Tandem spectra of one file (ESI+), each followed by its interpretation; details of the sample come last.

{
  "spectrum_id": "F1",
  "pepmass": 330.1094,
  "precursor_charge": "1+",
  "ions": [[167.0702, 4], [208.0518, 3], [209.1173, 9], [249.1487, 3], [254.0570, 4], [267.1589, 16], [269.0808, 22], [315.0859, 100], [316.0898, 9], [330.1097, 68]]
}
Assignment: Likely metal adduct ion. Confidence 0.59. Eluted at 3.2 min.

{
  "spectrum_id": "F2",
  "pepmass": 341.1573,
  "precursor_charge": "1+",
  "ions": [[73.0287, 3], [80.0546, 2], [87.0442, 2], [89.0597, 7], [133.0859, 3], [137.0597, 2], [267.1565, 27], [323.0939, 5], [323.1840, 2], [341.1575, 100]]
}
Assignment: Best ion formula, uncertain: C15H26NaO7+. Confidence 0.64. Eluted at 3.2 min.
Peak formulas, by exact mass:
- 73.0287 = C3H5O2+
- 87.0442 = C4H7O2+
- 89.0597 = C4H9O2+
- 133.0859 = C6H13O3+
- 137.0597 = C8H9O2+
- 267.1565 = C13H24NaO4+ (loss of C2H2O3)
- 341.1575 = precursor

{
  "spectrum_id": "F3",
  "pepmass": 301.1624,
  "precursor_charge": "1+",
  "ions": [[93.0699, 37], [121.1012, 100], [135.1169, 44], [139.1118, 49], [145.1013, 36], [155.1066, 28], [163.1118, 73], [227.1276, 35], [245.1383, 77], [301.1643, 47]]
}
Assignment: Best ion formula, uncertain: C15H25O6+. A better scan would help confirm this. Confidence 0.71. Eluted at 3.2 min.
Peak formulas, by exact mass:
- 93.0699 = C7H9+
- 121.1012 = C9H13+ (loss of C6H12O6)
- 135.1169 = C10H15+ (loss of C5H10O6)
- 139.1118 = C9H15O+ (loss of C6H10O5)
- 145.1013 = C11H13+ (loss of C4H12O6)
- 155.1066 = C9H15O2+ (loss of C6H10O4)
- 163.1118 = C11H15O+ (loss of C4H10O5)
- 227.1276 = C12H19O4+ (loss of C3H6O2)
- 245.1383 = C12H21O5+ (loss of C3H4O)
- 301.1643 = precursor

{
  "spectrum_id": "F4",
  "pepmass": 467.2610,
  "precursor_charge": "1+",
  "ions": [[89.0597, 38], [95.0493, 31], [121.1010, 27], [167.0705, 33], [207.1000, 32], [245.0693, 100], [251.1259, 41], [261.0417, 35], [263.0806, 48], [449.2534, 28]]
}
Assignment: Best ion formula, uncertain: C23H40NaO8+. Confidence 0.64. Eluted at 3.2 min.
Peak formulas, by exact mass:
- 89.0597 = C4H9O2+
- 95.0493 = C6H7O+
- 121.1010 = C9H13+
- 167.0705 = C9H11O3+
- 207.1000 = C10H16NaO3+
- 251.1259 = C12H20NaO4+
- 449.2534 = C23H38NaO7+ (loss of H2O)

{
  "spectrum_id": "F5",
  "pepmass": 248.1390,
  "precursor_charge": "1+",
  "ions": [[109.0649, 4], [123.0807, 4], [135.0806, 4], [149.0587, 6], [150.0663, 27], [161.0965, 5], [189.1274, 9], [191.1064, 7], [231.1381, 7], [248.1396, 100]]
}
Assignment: Tentatively 3,N4-4-Oxo-(2E)-nonenal-cytosine, CCCCCC(=O)Cc1cnc2cc[nH]c(=O)n12 (C13H17N3O2, [M+H]+). Confidence 0.52. Eluted at 3.2 min.
Structure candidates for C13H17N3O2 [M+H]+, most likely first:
- 3,N4-4-Oxo-(2E)-nonenal-cytosine, CCCCCC(=O)Cc1cnc2cc[nH]c(=O)n12 0.52
- 2-ethyl-N-(2-oxo-1,3-dihydrobenzimidazol-5-yl)butanamide, CCC(CC)C(=O)Nc1ccc2[nH]c(=O)[nH]c2c1 0.04
- something else 0.44
Peak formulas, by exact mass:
- 109.0649 = C7H9O+ (loss of C6H9N3O)
- 123.0807 = C8H11O+ (loss of C5H7N3O)
- 135.0806 = C9H11O+ (loss of C4H7N3O)
- 149.0587 = C7H7N3O+•
- 150.0663 = C7H8N3O+ (loss of C6H10O)
- 161.0965 = C11H13O+ (loss of C2H5N3O)
- 191.1064 = C12H15O2+ (loss of CH3N3)
- 248.1396 = precursor

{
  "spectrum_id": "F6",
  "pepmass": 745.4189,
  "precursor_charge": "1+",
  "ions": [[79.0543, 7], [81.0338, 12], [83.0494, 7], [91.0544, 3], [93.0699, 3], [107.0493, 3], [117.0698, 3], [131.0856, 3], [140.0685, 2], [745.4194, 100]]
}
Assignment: Likely HO-PEG16-OH, OCCOCCOCCOCCOCCOCCOCCOCCOCCOCCOCCOCCOCCOCCOCCOCCO (C32H66O17, [M+Na]+). Likely class: Organooxygen compounds. Another ion of the same compound would help confirm this. Confidence 0.78. Eluted at 3.2 min.
Peak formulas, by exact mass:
- 79.0543 = C6H7+
- 81.0338 = C5H5O+
- 83.0494 = C5H7O+
- 91.0544 = C7H7+
- 93.0699 = C7H9+
- 107.0493 = C7H7O+
- 117.0698 = C9H9+
- 131.0856 = C10H11+
- 745.4194 = precursor

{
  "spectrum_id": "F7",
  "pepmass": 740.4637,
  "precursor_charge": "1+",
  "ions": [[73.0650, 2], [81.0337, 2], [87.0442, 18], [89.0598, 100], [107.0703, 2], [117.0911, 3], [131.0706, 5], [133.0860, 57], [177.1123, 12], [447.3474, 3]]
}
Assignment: Likely HO-PEG16-OH, OCCOCCOCCOCCOCCOCCOCCOCCOCCOCCOCCOCCOCCOCCOCCOCCO (C32H66O17, [M+NH4]+). Likely class: Organooxygen compounds. Confidence 0.84. Eluted at 3.2 min.
Structure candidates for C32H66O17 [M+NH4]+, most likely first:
- HO-PEG16-OH, OCCOCCOCCOCCOCCOCCOCCOCCOCCOCCOCCOCCOCCOCCOCCOCCO 0.84
- something else 0.16
Peak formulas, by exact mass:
- 87.0442 = C4H7O2+
- 89.0598 = C4H9O2+
- 131.0706 = C6H11O3+
- 133.0860 = C6H13O3+
- 177.1123 = C8H17O4+

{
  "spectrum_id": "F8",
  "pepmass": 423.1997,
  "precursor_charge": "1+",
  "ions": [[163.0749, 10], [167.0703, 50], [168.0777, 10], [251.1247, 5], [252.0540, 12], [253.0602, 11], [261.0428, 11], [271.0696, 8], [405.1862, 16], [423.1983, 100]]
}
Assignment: Formula: undetermined. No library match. Eluted at 3.2 min.

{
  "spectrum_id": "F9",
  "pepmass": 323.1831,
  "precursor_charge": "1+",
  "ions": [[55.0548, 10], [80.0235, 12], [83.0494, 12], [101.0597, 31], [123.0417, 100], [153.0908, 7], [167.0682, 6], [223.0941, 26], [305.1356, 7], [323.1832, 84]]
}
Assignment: By mass alone: 83.0494 C5H7O+, 55.0548 C4H7+. Candidate ion formulas, none certain: C16H28NaO5+ 0.23. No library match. Eluted at 3.2 min.

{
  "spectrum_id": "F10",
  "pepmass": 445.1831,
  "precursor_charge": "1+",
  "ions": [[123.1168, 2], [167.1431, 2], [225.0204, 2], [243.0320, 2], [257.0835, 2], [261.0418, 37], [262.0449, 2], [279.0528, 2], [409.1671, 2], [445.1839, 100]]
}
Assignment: The ion is C22H30NaO8+. Another ion of the same compound would help confirm this. Eluted at 3.2 min.

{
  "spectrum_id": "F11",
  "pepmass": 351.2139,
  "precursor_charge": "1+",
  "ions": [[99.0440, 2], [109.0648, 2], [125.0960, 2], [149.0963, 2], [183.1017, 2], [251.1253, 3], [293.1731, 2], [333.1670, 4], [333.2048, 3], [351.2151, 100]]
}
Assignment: The ion is C20H31O5+. Confidence 1.00. Eluted at 3.2 min.
Peak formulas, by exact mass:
- 99.0440 = C5H7O2+
- 109.0648 = C7H9O+
- 125.0960 = C8H13O+
- 149.0963 = C10H13O+
- 183.1017 = C10H15O3+ (loss of C10H16O2)
- 333.2048 = C20H29O4+ (loss of H2O)
- 351.2151 = precursor

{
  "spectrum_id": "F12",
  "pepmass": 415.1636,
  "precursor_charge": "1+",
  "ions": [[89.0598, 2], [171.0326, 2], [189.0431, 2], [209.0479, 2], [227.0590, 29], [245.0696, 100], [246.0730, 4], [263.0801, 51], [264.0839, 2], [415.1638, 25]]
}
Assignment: Candidate ion formulas, none certain: C17H27N4O6S+ 0.10. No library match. Eluted at 3.3 min.

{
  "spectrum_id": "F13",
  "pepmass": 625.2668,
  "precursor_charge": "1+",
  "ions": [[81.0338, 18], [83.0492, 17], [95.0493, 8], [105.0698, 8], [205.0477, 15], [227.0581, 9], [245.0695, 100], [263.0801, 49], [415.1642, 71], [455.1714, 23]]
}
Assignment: By mass alone: 105.0698 C8H9+, 95.0493 C6H7O+, 83.0492 C5H7O+, 81.0338 C5H5O+. Formula: undetermined. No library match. Eluted at 3.3 min.

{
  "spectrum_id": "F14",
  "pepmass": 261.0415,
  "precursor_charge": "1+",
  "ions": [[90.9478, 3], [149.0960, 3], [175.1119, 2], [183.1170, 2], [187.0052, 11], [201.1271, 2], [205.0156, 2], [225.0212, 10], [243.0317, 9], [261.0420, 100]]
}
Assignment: Likely iron adduct ion: FeC9H17O5+. Confidence 0.73. Eluted at 3.3 min.

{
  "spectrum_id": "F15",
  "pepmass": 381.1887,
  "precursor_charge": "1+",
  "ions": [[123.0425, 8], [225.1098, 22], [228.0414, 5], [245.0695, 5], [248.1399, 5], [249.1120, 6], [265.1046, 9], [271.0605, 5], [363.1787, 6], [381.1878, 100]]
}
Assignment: C18H30NaO7+; most likely C18H30O7 as [M+Na]+. No structure assigned. Confidence 0.71. Eluted at 3.3 min.
Peak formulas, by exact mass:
- 123.0425 = C5H8NaO2+
- 225.1098 = C10H18NaO4+ (loss of C8H12O3)
- 248.1399 = C15H20O3+•
- 265.1046 = C12H18NaO5+ (loss of C6H12O2)
- 363.1787 = C18H28NaO6+ (loss of H2O)
- 381.1878 = precursor

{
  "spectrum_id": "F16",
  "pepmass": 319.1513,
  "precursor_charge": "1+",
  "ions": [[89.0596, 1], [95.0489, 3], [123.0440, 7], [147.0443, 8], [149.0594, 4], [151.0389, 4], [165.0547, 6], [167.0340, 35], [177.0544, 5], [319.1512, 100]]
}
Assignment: C16H24NaO5+; most likely C16H24O5 as [M+Na]+. No structure assigned. Confidence 0.84. Eluted at 3.3 min.
Peak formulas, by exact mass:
- 95.0489 = C6H7O+
- 123.0440 = C7H7O2+ (loss of C9H17NaO3)
- 147.0443 = C9H7O2+ (loss of C7H17NaO3)
- 149.0594 = C9H9O2+ (loss of C7H15NaO3)
- 151.0389 = C8H7O3+ (loss of C8H17NaO2)
- 165.0547 = C9H9O3+ (loss of C7H15NaO2)
- 167.0340 = C8H7O4+ (loss of C8H17NaO)
- 177.0544 = C10H9O3+ (loss of C6H15NaO2)
- 319.1512 = precursor

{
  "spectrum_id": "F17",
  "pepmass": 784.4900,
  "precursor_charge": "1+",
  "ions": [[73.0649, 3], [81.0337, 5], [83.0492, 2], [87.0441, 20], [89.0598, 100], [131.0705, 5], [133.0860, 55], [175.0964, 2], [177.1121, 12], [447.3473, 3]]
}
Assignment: Likely HO-PEG17-OH, OCCOCCOCCOCCOCCOCCOCCOCCOCCOCCOCCOCCOCCOCCOCCOCCOCCO (C34H70O18, [M+NH4]+). Likely class: Organooxygen compounds. Confidence 0.87. Eluted at 3.3 min.
Structure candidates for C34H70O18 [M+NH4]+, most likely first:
- HO-PEG17-OH, OCCOCCOCCOCCOCCOCCOCCOCCOCCOCCOCCOCCOCCOCCOCCOCCOCCO 0.87
- something else 0.13
Peak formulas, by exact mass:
- 81.0337 = C5H5O+
- 87.0441 = C4H7O2+
- 89.0598 = C4H9O2+
- 131.0705 = C6H11O3+
- 133.0860 = C6H13O3+
- 177.1121 = C8H17O4+

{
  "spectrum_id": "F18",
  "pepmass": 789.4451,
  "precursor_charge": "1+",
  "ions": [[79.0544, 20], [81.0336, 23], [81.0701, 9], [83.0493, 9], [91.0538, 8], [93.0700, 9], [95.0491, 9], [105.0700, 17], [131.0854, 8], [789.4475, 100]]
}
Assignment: Likely HO-PEG17-OH, OCCOCCOCCOCCOCCOCCOCCOCCOCCOCCOCCOCCOCCOCCOCCOCCOCCO (C34H70O18, [M+Na]+). Likely class: Organooxygen compounds. Another ion of the same compound would help confirm this. Confidence 0.74. Eluted at 3.3 min.
Peak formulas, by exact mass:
- 79.0544 = C6H7+
- 81.0336 = C5H5O+
- 81.0701 = C6H9+
- 83.0493 = C5H7O+
- 91.0538 = C7H7+
- 93.0700 = C7H9+
- 95.0491 = C6H7O+
- 105.0700 = C8H9+
- 131.0854 = C10H11+
- 789.4475 = precursor

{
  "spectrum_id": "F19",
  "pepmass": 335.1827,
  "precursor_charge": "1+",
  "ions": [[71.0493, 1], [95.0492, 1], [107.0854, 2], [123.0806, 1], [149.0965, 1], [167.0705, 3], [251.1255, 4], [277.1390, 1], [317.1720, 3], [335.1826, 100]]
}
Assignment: Best ion formula, uncertain: C17H28NaO5+. Confidence 0.70. Eluted at 3.3 min.
Peak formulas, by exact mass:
- 71.0493 = C4H7O+
- 95.0492 = C6H7O+
- 107.0854 = C8H11+
- 123.0806 = C8H11O+
- 149.0965 = C10H13O+ (loss of C7H15NaO4)
- 167.0705 = C9H11O3+ (loss of C8H17NaO2)
- 251.1255 = C12H20NaO4+ (loss of C5H8O)
- 317.1720 = C17H26NaO4+ (loss of H2O)
- 335.1826 = precursor

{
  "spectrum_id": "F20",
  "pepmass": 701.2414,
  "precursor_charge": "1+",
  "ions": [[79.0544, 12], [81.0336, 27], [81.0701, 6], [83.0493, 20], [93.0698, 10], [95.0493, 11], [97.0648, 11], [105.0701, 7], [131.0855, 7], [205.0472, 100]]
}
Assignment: Candidate ion formulas, none certain: C28H46O18P+ 0.74; C33H42NaO15+ 0.13; C30H46KO16+ 0.12. Top candidate: [M+H]+ of C28H45O18P. Assuming C28H46O18P+: fragments: 205.0472 C4H14O7P+, 131.0855 C10H11+, 105.0701 C8H9+, 97.0648 C6H9O+, 95.0493 C6H7O+, 93.0698 C7H9+, 83.0493 C5H7O+, 81.0701 C6H9+, 81.0336 C5H5O+, 79.0544 C6H7+. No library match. Eluted at 3.3 min.

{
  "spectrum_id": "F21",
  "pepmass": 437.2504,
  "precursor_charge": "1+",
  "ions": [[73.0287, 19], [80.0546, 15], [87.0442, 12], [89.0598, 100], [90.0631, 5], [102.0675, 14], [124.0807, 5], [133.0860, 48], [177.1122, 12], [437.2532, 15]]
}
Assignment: By mass alone: 133.0860 C6H13O3+, 89.0598 C4H9O2+, 87.0442 C4H7O2+, 73.0287 C3H5O2+. Commonly read as 133.0860 (polyethylene glycol unit), 89.0598 (polyethylene glycol unit), though other structures fit. Formula: undetermined. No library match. Eluted at 3.4 min.

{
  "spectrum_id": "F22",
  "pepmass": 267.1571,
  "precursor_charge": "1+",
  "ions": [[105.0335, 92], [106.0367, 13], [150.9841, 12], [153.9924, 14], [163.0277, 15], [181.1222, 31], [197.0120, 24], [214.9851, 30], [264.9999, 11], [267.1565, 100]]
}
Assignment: Best ion formula, uncertain: C13H24NaO4+. Possibly formed in the source. Confidence 0.51. Eluted at 3.4 min.
Peak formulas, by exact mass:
- 105.0335 = C7H5O+ (loss of C6H19NaO3)
- 181.1222 = C11H17O2+ (loss of C2H7NaO2)
- 267.1565 = precursor

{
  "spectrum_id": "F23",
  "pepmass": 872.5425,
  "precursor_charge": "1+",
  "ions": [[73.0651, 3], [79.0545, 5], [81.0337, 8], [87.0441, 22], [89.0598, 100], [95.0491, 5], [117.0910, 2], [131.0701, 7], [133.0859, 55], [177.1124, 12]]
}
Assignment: Likely OCCOCCOCCOCCOCCOCCOCCOCCOCCOCCOCCOCCOCCOCCOCCOCCOCCOCCOCCO (C38H78O20, [M+NH4]+). Likely class: Organooxygen compounds. Confidence 0.72. Eluted at 3.4 min.
Structure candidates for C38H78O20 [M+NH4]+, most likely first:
- OCCOCCOCCOCCOCCOCCOCCOCCOCCOCCOCCOCCOCCOCCOCCOCCOCCOCCOCCO 0.72
- something else 0.28
Peak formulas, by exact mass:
- 79.0545 = C6H7+
- 81.0337 = C5H5O+
- 87.0441 = C4H7O2+
- 89.0598 = C4H9O2+
- 95.0491 = C6H7O+
- 131.0701 = C6H11O3+
- 133.0859 = C6H13O3+
- 177.1124 = C8H17O4+

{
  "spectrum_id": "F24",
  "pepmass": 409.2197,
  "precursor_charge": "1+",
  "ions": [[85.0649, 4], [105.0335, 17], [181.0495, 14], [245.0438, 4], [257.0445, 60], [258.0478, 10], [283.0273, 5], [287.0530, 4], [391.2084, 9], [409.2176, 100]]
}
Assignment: Best ion formula, uncertain: C20H34NaO7+. A better scan would help confirm this. Eluted at 3.4 min.

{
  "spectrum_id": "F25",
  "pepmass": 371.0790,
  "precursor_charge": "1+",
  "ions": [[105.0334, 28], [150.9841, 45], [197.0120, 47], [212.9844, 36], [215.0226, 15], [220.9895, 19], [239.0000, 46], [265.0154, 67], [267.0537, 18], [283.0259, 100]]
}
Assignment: Candidate ion formulas, none certain: C16H19O8S+ 0.56. Assuming C16H19O8S+: peaks explained: 283.0259 C12H11O6S+, 267.0537 C9H15O7S+, 265.0154 C12H9O5S+, 239.0000 C10H7O5S+, 215.0226 C5H11O7S+, 212.9844 C8H5O5S+, 197.0120 C5H9O6S+, 105.0334 C7H5O+. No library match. Eluted at 3.4 min.

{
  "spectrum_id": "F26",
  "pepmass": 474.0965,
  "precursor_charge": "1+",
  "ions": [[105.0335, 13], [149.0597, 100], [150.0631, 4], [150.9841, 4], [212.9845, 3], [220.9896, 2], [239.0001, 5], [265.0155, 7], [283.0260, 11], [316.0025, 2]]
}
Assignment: Candidate ion formulas, none certain: C21H20N3O8S+ 0.18. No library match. Eluted at 3.4 min.

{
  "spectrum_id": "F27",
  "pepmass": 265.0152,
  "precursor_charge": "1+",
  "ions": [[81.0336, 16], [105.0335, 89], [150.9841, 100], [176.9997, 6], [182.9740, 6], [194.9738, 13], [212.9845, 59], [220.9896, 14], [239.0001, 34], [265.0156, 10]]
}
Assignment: Likely iron adduct ion: FeC11H13O4+. Confidence 0.84. Eluted at 3.4 min.

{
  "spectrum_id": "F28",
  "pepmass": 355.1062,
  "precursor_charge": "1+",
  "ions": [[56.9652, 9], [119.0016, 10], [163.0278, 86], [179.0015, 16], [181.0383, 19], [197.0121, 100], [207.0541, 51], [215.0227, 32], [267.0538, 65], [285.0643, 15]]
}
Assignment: Likely metal adduct ion. Confidence 0.88. Eluted at 3.4 min.

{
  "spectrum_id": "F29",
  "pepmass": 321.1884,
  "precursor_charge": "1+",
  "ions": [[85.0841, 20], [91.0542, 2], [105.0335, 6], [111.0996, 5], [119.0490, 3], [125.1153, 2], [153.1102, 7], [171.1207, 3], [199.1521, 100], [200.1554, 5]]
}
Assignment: Candidate ion formulas, none certain: C19H29O2S+ 0.45. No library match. Eluted at 3.4 min.

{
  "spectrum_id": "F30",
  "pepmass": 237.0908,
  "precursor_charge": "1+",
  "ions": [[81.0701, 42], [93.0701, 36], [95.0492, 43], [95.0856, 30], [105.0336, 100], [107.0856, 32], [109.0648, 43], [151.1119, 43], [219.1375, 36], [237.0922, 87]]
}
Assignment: Best ion formula, uncertain: C16H13O2+. Eluted at 3.5 min.

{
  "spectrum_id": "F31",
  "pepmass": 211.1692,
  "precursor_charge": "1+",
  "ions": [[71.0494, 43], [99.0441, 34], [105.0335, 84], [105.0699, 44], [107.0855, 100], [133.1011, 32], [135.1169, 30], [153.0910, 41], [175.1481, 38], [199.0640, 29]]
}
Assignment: C13H23O2+; most likely C13H22O2 as [M+H]+. No structure assigned. Confidence 0.88. Eluted at 3.5 min.
Peak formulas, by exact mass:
- 71.0494 = C4H7O+ (loss of C9H16O)
- 99.0441 = C5H7O2+ (loss of C8H16)
- 105.0699 = C8H9+ (loss of C5H14O2)
- 107.0855 = C8H11+ (loss of C5H12O2)
- 133.1011 = C10H13+ (loss of C3H10O2)
- 135.1169 = C10H15+ (loss of C3H8O2)
- 153.0910 = C9H13O2+ (loss of C4H10)
- 175.1481 = C13H19+ (loss of 2 H2O)

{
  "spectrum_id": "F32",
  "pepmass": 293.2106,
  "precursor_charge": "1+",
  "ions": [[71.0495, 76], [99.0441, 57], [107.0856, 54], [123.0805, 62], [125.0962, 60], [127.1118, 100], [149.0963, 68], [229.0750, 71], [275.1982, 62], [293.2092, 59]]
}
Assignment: C18H29O3+; most likely C18H28O3 as [M+H]+. No structure assigned. Confidence 0.86. Eluted at 3.5 min.
Peak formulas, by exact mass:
- 71.0495 = C4H7O+
- 99.0441 = C5H7O2+ (loss of C13H22O)
- 107.0856 = C8H11+ (loss of C10H18O3)
- 123.0805 = C8H11O+ (loss of C10H18O2)
- 125.0962 = C8H13O+ (loss of C10H16O2)
- 127.1118 = C8H15O+ (loss of C10H14O2)
- 149.0963 = C10H13O+ (loss of C8H16O2)
- 293.2092 = precursor

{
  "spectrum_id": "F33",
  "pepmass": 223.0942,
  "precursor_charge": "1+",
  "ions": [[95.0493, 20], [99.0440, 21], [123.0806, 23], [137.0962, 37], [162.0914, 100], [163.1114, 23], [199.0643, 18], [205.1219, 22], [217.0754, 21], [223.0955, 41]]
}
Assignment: Best ion formula, uncertain: C10H16NaO4+. The call may need more than this one scan. Confidence 0.68. Eluted at 3.5 min.
Peak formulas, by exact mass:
- 95.0493 = C6H7O+ (loss of C4H9NaO3)
- 99.0440 = C5H7O2+ (loss of C5H9NaO2)
- 123.0806 = C8H11O+ (loss of C2H5NaO3)
- 137.0962 = C9H13O+ (loss of CH3NaO3)
- 223.0955 = precursor

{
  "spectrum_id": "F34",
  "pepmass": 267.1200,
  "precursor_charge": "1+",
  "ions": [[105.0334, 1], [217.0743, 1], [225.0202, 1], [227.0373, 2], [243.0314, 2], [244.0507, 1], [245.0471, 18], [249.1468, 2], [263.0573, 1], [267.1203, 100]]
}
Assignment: Best ion formula, uncertain: C12H20NaO5+. A better scan would help confirm this. Eluted at 3.5 min.

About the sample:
Instrument: Q Exactive
Run type: blank
Method: C18 RP-UHPLC Q Exactive positive
Dataset: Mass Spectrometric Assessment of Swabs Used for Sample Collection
Keywords: Swab, metabolomics, GNPS, feces
MassIVE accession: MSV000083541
